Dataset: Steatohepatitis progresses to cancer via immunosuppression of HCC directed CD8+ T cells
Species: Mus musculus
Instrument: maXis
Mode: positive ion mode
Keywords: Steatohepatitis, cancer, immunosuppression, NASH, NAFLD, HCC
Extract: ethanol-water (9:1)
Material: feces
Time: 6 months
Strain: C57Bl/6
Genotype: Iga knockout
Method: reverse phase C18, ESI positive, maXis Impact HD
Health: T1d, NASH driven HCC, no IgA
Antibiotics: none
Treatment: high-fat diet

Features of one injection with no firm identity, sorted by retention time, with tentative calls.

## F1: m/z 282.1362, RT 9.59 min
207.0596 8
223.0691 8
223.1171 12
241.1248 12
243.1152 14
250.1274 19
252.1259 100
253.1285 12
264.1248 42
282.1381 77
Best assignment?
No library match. Tentative formulas, best first: C14H21ClN3O+ (score 0.12, explains 35%). Mass differences fit CH2O to 252.1259.

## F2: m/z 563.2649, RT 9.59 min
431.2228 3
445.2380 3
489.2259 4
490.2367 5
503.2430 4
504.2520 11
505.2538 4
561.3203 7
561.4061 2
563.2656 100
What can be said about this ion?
Best ion formula, uncertain: C34H35N4O4+.

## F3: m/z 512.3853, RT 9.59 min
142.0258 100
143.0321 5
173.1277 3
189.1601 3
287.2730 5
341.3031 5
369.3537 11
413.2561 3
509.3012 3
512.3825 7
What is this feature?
Best ion formula, uncertain: C29H55NO4P+. Estimated probability 0.82.
Peak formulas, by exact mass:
142.0258 C2H9NO4P+
287.2730 C21H35+
369.3537 C27H45+
512.3825 precursor

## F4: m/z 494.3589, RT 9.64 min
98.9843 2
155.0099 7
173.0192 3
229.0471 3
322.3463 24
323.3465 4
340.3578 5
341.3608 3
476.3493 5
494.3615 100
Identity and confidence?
Probably LPE O-20:1, C25H52NO6P, as [M+H]+. Estimated probability 0.75.
Peak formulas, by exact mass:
98.9843 H4O4P+
155.0099 C3H8O5P+
322.3463 C22H44N+
340.3578 C22H46NO+
476.3493 C25H51NO5P+ (loss of H2O)
494.3615 precursor

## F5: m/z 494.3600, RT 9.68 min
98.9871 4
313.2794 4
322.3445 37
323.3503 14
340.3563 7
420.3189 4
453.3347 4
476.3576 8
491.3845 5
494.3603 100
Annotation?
Composition C25H53NO6P+; not identified further.

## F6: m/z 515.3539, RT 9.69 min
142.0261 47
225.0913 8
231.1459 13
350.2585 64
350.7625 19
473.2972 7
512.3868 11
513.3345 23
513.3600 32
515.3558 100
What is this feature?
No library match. Formula: undetermined.

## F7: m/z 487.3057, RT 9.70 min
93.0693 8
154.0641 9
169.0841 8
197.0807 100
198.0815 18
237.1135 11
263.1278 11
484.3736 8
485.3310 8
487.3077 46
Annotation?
Best ion formula, uncertain: C29H43O6+. Estimated probability 0.83.
Peak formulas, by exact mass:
93.0693 C7H9+
197.0807 C10H13O4+
237.1135 C13H17O4+
263.1278 C15H19O4+
487.3077 precursor

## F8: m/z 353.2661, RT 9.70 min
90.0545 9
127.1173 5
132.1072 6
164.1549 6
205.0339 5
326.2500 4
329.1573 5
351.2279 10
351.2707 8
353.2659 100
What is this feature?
Composition C19H38NaO4+; not identified further. Another ion of the same compound would help confirm this.

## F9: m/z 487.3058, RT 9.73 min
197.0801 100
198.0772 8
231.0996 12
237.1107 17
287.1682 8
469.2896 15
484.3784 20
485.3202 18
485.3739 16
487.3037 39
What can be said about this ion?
Best ion formula, uncertain: C29H43O6+. Estimated probability 0.59.
Peak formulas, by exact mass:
197.0801 C10H13O4+
237.1107 C13H17O4+
487.3037 precursor
Structure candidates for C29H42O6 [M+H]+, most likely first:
Kendomycin, CC1=CC(C)CCC2OC(C3=C(O)C(=O)C(C)=C4OC(O)(C=C43)C(C)CC(C)C1)C(C)C(O)C2C 0.14
not listed 0.86

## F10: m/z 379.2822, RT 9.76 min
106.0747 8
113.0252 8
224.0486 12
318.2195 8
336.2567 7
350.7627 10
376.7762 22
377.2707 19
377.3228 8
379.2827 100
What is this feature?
Best ion formula, uncertain: C21H40NaO4+. This scan alone may not settle the call.

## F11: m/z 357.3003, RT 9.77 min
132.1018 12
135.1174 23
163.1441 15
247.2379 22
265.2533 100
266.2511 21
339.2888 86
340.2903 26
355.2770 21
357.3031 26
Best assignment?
Composition C21H41O4+; not identified further. This scan alone may not settle the call. Estimated probability 0.98.
Peak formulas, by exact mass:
135.1174 C10H15+
265.2533 C18H33O+ (loss of C3H8O3)
339.2888 C21H39O3+ (loss of H2O)
357.3031 precursor

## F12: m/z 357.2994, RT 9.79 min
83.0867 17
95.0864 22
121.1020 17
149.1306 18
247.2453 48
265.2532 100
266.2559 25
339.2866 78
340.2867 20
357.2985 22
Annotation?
Composition C21H41O4+; not identified further. This scan alone may not settle the call.

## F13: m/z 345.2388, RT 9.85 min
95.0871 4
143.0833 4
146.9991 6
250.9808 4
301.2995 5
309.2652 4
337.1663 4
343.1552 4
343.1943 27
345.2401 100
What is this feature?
Composition C20H34NaO3+; not identified further. Another ion of the same compound would help confirm this.

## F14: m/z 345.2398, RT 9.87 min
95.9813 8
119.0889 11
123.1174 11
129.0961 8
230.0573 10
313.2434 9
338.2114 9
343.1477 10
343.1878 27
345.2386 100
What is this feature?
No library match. Formula: undetermined. Small ions: 123.1174 C9H15+.

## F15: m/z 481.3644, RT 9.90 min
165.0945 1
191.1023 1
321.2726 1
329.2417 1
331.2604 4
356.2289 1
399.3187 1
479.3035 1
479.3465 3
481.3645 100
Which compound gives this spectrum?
Composition C30H50NaO3+; not identified further. Another ion of the same compound would help confirm this.

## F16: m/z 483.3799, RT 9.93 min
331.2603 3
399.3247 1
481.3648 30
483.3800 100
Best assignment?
Best ion formula, uncertain: C30H52NaO3+.

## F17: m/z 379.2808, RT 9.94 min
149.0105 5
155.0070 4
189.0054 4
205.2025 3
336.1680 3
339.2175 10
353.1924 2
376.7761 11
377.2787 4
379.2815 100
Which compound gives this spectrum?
Best ion formula, uncertain: C21H40NaO4+. Another ion of the same compound would help confirm this.

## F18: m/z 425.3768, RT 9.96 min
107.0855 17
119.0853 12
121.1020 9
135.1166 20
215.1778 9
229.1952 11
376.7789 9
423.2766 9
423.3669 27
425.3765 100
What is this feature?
Composition C30H49O+; not identified further.

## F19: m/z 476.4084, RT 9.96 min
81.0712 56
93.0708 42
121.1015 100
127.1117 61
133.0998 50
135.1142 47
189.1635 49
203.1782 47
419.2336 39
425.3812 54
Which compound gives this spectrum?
Composition C30H54NO3+; not identified further.

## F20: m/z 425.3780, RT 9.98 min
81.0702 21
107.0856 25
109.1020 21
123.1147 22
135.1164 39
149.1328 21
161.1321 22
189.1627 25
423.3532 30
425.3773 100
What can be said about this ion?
Composition C30H49O+; not identified further.

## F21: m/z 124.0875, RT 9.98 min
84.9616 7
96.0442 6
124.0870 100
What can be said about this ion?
Best ion formula, uncertain: C6H10N3+. This scan alone may not settle the call.

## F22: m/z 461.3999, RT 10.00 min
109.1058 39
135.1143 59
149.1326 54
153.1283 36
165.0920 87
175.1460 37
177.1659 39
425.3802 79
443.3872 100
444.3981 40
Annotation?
Composition C30H53O3+; not identified further. This scan alone may not settle the call.

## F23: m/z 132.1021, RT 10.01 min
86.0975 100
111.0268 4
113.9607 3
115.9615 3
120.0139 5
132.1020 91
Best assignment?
Composition C6H14NO2+; not identified further. This scan alone may not settle the call.

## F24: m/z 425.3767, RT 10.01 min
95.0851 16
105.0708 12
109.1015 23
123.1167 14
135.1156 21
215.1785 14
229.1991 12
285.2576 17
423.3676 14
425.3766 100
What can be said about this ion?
Composition C30H49O+; not identified further.

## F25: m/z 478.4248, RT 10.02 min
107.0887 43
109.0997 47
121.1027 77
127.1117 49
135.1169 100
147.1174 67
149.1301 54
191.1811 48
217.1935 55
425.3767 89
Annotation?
Best ion formula, uncertain: C30H56NO3+.

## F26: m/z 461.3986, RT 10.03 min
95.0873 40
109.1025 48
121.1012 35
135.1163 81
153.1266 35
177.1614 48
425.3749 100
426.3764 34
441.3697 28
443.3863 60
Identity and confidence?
Composition C30H53O3+; not identified further. Much of the strong signal is not assigned to this ion.

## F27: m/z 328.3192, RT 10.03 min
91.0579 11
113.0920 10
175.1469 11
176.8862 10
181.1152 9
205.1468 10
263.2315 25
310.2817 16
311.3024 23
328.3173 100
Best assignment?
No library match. Formula: undetermined.

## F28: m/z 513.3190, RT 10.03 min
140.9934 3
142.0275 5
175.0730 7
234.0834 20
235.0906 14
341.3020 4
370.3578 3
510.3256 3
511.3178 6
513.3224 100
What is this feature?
Best ion formula, uncertain: C29H46NaO6+. This scan alone may not settle the call.

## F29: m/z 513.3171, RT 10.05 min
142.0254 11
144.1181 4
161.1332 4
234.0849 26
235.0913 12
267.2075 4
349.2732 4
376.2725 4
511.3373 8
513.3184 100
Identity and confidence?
Best ion formula, uncertain: C29H46NaO6+. This scan alone may not settle the call.

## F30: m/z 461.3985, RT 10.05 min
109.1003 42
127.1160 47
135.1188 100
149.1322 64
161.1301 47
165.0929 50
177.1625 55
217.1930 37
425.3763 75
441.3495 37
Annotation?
Composition C30H53O3+; not identified further. Much of the strong signal is not assigned to this ion.

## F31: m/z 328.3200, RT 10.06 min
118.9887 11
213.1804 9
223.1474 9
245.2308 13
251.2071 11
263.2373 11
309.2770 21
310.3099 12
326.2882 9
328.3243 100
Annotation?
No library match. Formula: undetermined. Mass differences fit H2O to 310.3099.

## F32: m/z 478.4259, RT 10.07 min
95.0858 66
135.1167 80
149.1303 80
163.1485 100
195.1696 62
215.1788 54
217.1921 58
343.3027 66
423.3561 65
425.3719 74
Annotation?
Best ion formula, uncertain: C30H56NO3+. Much of the strong signal is not assigned to this ion.

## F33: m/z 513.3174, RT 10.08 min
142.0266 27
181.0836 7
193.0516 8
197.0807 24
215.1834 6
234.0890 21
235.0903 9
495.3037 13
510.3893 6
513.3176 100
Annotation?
Best ion formula, uncertain: C29H46NaO6+.

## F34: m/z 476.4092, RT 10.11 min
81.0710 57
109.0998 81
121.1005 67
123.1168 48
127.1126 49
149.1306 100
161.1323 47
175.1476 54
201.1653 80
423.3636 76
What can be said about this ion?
Composition C30H54NO3+; not identified further.
